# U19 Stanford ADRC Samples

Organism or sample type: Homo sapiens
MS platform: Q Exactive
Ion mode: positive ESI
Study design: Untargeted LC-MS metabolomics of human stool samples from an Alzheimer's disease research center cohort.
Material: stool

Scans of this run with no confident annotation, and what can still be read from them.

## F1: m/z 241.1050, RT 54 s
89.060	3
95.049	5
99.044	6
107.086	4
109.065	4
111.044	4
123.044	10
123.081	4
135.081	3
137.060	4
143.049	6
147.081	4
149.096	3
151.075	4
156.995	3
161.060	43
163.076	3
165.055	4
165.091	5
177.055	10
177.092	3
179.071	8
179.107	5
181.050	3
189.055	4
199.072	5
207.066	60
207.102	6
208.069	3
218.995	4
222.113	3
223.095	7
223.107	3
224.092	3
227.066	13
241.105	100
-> Precursor loses H2O to 223.095. By mass alone: 99.044 C5H7O2+, 95.049 C6H7O+, 89.060 C4H9O2+.

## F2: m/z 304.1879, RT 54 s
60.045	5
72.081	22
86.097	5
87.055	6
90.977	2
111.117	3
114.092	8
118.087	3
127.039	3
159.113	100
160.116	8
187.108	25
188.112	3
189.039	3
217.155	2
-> Tentatively Ser-Val-Val, CC(C)C(NC(=O)C(NC(=O)C(N)CO)C(C)C)C(=O)O or a related isomer (C13H25N3O5, [M+H]+). Confidence 0.65.
Peaks:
60.045 = C2H6NO+
72.081 = C4H10N+
86.097 = C5H12N+
87.055 = C3H7N2O+
114.092 = C6H12NO+
159.113 = C7H15N2O2+
187.108 = C8H15N2O3+
Ranked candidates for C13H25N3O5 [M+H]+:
Ser-Val-Val, CC(C)C(NC(=O)C(NC(=O)C(N)CO)C(C)C)C(=O)O: 0.65
something else: 0.35

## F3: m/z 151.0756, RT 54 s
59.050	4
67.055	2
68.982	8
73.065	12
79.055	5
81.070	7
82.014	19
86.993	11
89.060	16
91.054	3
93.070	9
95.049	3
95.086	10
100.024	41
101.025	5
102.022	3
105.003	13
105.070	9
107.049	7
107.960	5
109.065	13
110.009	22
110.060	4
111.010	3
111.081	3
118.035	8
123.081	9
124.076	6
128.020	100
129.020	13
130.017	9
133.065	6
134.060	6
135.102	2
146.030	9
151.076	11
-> Ion C9H11O2+, likely [M+H]+ of C9H10O2; structure open. Much of the strong signal is not assigned to this ion.

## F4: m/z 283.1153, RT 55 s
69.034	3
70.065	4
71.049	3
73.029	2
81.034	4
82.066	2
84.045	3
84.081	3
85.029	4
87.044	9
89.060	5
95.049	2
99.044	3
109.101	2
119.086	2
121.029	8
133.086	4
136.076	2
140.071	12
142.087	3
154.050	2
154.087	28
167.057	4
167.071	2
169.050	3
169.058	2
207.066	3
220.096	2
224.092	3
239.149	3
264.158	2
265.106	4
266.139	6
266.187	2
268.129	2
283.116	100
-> Ranked ion formulas (unconfirmed): C10H15N6O4+ 0.89. The first would be C10H14N6O4 as [M+H]+. If C10H15N6O4+: main product ions: 167.057 C6H7N4O2+, 154.050 C7H8NO3+, 142.087 C7H12NO2+, 140.071 C7H10NO2+, 133.086 C6H13O3+, 99.044 C5H7O2+, 95.049 C6H7O+, 89.060 C4H9O2+, 87.044 C4H7O2+, 85.029 C4H5O2+, 84.081 C5H10N+, 84.045 C4H6NO+, 82.066 C5H8N+, 81.034 C5H5O+, 73.029 C3H5O2+, 71.049 C4H7O+, 70.065 C4H8N+, 69.034 C4H5O+. Precursor loses H2O to 265.106.

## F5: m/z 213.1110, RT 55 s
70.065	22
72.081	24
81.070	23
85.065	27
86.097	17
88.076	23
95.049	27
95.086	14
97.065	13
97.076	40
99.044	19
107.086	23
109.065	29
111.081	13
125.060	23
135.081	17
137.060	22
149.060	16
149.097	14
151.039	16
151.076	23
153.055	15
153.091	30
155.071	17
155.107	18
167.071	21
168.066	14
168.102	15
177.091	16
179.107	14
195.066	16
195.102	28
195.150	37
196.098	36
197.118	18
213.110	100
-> Precursor loses C2H4O2 to 153.091. By mass alone: 168.066 C8H10NO3+, 167.071 C9H11O3+, 155.107 C9H15O2+, 155.071 C8H11O3+, 153.055 C8H9O3+, 149.097 C10H13O+, 137.060 C8H9O2+, 135.081 C9H11O+, 125.060 C7H9O2+, 111.081 C7H11O+, 109.065 C7H9O+, 107.086 C8H11+, 99.044 C5H7O2+, 97.076 C5H9N2+, 97.065 C6H9O+, 95.086 C7H11+, 95.049 C6H7O+, 88.076 C4H10NO+, 85.065 C5H9O+, 81.070 C6H9+, 72.081 C4H10N+, 70.065 C4H8N+. Commonly read as 70.065 (proline immonium), though other structures fit.

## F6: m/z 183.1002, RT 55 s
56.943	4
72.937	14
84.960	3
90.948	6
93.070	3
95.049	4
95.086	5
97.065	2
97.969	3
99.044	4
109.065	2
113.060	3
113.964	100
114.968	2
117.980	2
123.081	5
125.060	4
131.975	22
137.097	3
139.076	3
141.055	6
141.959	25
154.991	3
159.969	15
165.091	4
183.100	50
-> Reads as inorganic or metal-containing ion. This scan alone may not settle the call. Confidence 0.75.

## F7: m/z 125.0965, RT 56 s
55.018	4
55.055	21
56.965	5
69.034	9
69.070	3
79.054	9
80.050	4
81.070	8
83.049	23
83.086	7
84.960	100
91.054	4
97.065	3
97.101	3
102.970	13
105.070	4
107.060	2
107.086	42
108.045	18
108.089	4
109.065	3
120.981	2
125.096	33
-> Ion C8H13O+, likely [M+H]+ of C8H12O; structure open. Much of the strong signal is not assigned to this ion.

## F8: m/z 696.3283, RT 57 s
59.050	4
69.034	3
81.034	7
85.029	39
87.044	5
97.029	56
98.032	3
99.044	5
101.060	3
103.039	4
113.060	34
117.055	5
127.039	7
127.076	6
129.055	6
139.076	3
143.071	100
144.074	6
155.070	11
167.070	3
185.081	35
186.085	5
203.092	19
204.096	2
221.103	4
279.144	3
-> Ion C27H54NO19+, likely [M+NH4]+ of C27H50O19; structure open. Confidence 0.81.
Peaks:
81.034 = C5H5O+
85.029 = C4H5O2+
87.044 = C4H7O2+
97.029 = C5H5O2+
99.044 = C5H7O2+
113.060 = C6H9O2+
117.055 = C5H9O3+
127.039 = C6H7O3+
127.076 = C7H11O2+
129.055 = C6H9O3+
143.071 = C7H11O3+
155.070 = C8H11O3+
185.081 = C9H13O4+
203.092 = C9H15O5+

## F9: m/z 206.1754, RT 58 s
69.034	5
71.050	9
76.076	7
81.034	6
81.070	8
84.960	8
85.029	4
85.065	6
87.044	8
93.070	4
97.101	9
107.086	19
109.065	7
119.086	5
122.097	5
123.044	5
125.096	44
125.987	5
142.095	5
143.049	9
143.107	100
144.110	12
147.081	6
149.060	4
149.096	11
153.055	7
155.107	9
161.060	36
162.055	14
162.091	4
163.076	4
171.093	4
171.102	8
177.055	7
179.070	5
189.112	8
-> Ion C10H24NO3+, likely [M+NH4]+ of C10H20O3; structure open. Confidence 0.84.
Peaks:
69.034 = C4H5O+
71.050 = C4H7O+
81.034 = C5H5O+
81.070 = C6H9+
85.029 = C4H5O2+
85.065 = C5H9O+
87.044 = C4H7O2+
93.070 = C7H9+
97.101 = C7H13+
107.086 = C8H11+ loss of C2H13NO3
109.065 = C7H9O+ loss of C3H15NO2
125.096 = C8H13O+ loss of C2H11NO2
143.107 = C8H15O2+ loss of C2H9NO

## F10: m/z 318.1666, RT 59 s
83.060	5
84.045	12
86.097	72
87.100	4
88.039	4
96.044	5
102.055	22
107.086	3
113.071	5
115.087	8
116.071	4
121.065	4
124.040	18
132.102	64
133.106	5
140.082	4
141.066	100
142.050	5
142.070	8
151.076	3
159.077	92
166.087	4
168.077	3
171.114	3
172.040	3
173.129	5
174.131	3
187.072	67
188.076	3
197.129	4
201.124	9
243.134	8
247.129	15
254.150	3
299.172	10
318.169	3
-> Tentatively Gly-Glu-Leu, CC(C)CC(NC(=O)C(CCC(=O)O)NC(=O)CN)C(=O)O or a related isomer (C13H23N3O6, [M+H]+). Confidence 0.51.
Peaks:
83.060 = C4H7N2+
84.045 = C4H6NO+
86.097 = C5H12N+
88.039 = C3H6NO2+
96.044 = C5H6NO+
102.055 = C4H8NO2+
113.071 = C5H9N2O+
115.087 = C5H11N2O+
116.071 = C5H10NO2+
124.040 = C6H6NO2+
132.102 = C6H14NO2+
140.082 = C6H10N3O+
141.066 = C6H9N2O2+
142.050 = C6H8NO3+
159.077 = C6H11N2O3+
173.129 = C8H17N2O2+
187.072 = C7H11N2O4+
201.124 = C9H17N2O3+
243.134 = C11H19N2O4+ loss of C2H5NO2
247.129 = C10H19N2O5+ loss of C3H5NO
318.169 = C13H24N3O6+ (precursor)
Ranked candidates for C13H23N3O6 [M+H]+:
Gly-Glu-Leu, CC(C)CC(NC(=O)C(CCC(=O)O)NC(=O)CN)C(=O)O: 0.33
Gly-Glu-Ile, CCC(C)C(NC(=O)C(CCC(=O)O)NC(=O)CN)C(=O)O: 0.09
something else: 0.58

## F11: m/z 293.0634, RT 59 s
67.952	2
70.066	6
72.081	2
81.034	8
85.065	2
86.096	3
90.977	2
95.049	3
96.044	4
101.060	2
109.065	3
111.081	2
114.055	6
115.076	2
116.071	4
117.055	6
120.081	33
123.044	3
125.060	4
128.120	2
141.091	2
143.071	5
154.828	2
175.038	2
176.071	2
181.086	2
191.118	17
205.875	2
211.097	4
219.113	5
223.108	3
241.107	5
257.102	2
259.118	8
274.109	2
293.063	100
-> By mass alone: 143.071 C7H11O3+, 141.091 C8H13O2+, 125.060 C7H9O2+, 123.044 C7H7O2+, 117.055 C5H9O3+, 116.071 C5H10NO2+, 115.076 C6H11O2+, 114.055 C5H8NO2+, 111.081 C7H11O+, 109.065 C7H9O+, 101.060 C5H9O2+, 96.044 C5H6NO+, 95.049 C6H7O+, 86.096 C5H12N+, 85.065 C5H9O+, 81.034 C5H5O+, 72.081 C4H10N+, 70.066 C4H8N+. Commonly read as 70.066 (proline immonium), though other structures fit.

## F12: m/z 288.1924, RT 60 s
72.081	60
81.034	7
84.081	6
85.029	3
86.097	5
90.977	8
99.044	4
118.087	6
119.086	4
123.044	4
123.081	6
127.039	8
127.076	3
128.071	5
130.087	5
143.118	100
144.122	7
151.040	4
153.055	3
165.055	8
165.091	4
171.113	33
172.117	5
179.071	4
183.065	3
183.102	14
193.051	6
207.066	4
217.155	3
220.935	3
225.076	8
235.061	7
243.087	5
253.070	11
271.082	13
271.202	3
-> Tentatively Ala-Val-Val, CC(N)C(=O)NC(C(=O)NC(C(=O)O)C(C)C)C(C)C or a related isomer (C13H25N3O4, [M+H]+). Confidence 0.50.
Peaks:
72.081 = C4H10N+
81.034 = C5H5O+
84.081 = C5H10N+
86.097 = C5H12N+
118.087 = C5H12NO2+
123.081 = C8H11O+
127.039 = C6H7O3+
128.071 = C6H10NO2+
130.087 = C6H12NO2+
143.118 = C7H15N2O+
165.091 = C10H13O2+
171.113 = C8H15N2O2+
183.102 = C10H15O3+
Ranked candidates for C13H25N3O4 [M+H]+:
Ala-Val-Val, CC(N)C(=O)NC(C(=O)NC(C(=O)O)C(C)C)C(C)C: 0.50
something else: 0.50

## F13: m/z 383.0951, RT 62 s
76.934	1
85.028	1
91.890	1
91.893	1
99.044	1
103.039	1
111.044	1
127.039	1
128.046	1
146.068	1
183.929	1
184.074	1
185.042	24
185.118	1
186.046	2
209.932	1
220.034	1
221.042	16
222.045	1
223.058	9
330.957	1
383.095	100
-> Ion C15H20NaO10+, likely [M+Na]+ of C15H20O10; structure open. Confidence 0.95.
Peaks:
85.028 = C4H5O2+
185.042 = C6H10NaO5+
221.042 = C9H10NaO5+
223.058 = C9H12NaO5+
383.095 = C15H20NaO10+ (precursor)
Ranked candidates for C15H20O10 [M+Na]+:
Benzoic acid + 1O, 2MeO, O-Hex, COc1cc(C(=O)OC2OC(CO)C(O)C(O)C2O)cc(OC)c1O: 0.09
COc1cc(C(=O)OC2OC(CO)C(O)C(O)C2O)cc(O)c1OC: 0.06
Glucosyringic acid, COc1cc(C(=O)O)cc(OC)c1OC1OC(CO)C(O)C(O)C1O: 0.05
something else: 0.80

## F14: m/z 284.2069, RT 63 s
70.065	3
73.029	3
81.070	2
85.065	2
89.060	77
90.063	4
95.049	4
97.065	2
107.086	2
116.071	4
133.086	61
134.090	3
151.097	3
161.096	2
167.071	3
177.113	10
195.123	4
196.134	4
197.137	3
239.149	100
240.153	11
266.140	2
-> [M+NH4]+ of C12H26O6; best candidate, uncertain: 3,6,9,12,15-Pentaoxaheptadecan-1-ol, CCOCCOCCOCCOCCOCCO. Confidence 0.54.
Peaks:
89.060 = C4H9O2+
133.086 = C6H13O3+
239.149 = C10H23O6+ loss of C2H7N
Ranked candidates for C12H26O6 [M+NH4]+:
3,6,9,12,15-Pentaoxaheptadecan-1-ol, CCOCCOCCOCCOCCOCCO: 0.54
something else: 0.46

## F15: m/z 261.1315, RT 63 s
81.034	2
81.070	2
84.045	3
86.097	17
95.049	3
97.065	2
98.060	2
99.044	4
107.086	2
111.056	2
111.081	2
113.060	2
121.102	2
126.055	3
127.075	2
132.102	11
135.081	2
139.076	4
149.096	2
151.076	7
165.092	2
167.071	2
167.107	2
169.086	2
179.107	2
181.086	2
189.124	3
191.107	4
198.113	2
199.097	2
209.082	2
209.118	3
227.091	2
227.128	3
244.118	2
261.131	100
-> By mass alone: 149.096 C10H13O+, 135.081 C9H11O+, 132.102 C6H14NO2+, 127.075 C7H11O2+, 126.055 C6H8NO2+, 121.102 C9H13+, 111.081 C7H11O+, 111.056 C5H7N2O+, 107.086 C8H11+, 99.044 C5H7O2+, 98.060 C5H8NO+, 97.065 C6H9O+, 95.049 C6H7O+, 86.097 C5H12N+, 84.045 C4H6NO+, 81.070 C6H9+, 81.034 C5H5O+. Commonly read as 86.097 (leucine or isoleucine immonium), 84.045 (glutamate or glutamine fragment), though other structures fit.
